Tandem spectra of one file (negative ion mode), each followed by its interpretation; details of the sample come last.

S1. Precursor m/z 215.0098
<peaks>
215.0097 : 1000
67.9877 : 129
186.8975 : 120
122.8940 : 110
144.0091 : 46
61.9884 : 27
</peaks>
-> Reads as inorganic or metal-containing ion. This scan alone may not settle the call. Estimated probability 0.78. Eluted at 11.1 min. Energy setting: 30.

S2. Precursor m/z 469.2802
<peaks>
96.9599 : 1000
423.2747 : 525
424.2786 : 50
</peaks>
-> Tentative composition C25H41O8-. The spectrum may be mixed. Eluted at 11.1 min. Energy setting: 30.

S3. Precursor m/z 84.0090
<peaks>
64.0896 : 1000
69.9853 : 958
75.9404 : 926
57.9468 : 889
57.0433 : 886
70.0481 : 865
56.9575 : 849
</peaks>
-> Likely formula C3H3NO2 ([M-H]-, ion C3H2NO2-). Some main peaks are unassigned, so the spectrum may be mixed. Eluted at 11.1 min. Energy setting: 30.

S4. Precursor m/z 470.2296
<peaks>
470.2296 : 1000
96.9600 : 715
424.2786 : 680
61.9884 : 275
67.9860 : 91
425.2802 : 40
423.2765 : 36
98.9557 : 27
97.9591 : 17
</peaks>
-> Tentative composition C24H37O7S-. The selected precursor is its M+1 isotope peak. Eluted at 11.1 min. Energy setting: 30.

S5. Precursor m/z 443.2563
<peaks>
407.2795 : 1000 (C24H39O5- loss of HCl)
443.2584 : 985 (C24H40ClO5- (precursor))
67.9046 : 253
353.2342 : 125 (C20H33O5- loss of C4H7Cl)
408.2827 : 117
67.9085 : 96
335.2222 : 57 (C20H31O4-)
199.1640 : 44
425.2635 : 42
75.0731 : 41
221.0471 : 37
</peaks>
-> [M+Cl]- of C24H40O5; best candidate, uncertain: cholic acid, CC(CCC(=O)O)C1CCC2C3C(O)CC4CC(O)CCC4(C)C3CC(O)C12C. Estimated probability 0.65. Eluted at 11.1 min. Energy setting: 30.
Possible structures for C24H40O5 [M+Cl]- (probability): 65% cholic acid, CC(CCC(=O)O)C1CCC2C3C(O)CC4CC(O)CCC4(C)C3CC(O)C12C; 35% none of these

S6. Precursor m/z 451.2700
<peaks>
405.2640 : 1000 (C24H37O5- loss of CH2O2)
406.2675 : 94
67.9447 : 69
361.2766 : 34
405.2091 : 32
67.9406 : 31
451.2716 : 29 (C25H39O7- (precursor))
405.3205 : 22
</peaks>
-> Composition C25H39O7-; not identified further. This scan alone may not settle the call. Estimated probability 0.95. Eluted at 11.1 min. Energy setting: 30.

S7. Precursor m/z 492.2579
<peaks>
84.0090 : 1000 (C3H2NO2-)
61.9883 : 793
492.2570 : 718 (C24H39NNaO8- (precursor))
407.2810 : 54
67.9879 : 45
</peaks>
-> Tentative composition C24H39NNaO8-. Another ion of the same compound would help confirm this. Estimated probability 0.79. The spectrum may be mixed. Eluted at 11.1 min. Energy setting: 30.

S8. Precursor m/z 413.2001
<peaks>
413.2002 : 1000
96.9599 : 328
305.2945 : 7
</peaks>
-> Formula candidates: C21H33O6S- (55% of fragment height). Eluted at 11.1 min. Energy setting: 30.

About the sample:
Acquired on: Thermo Scientific Q Exactive Plus
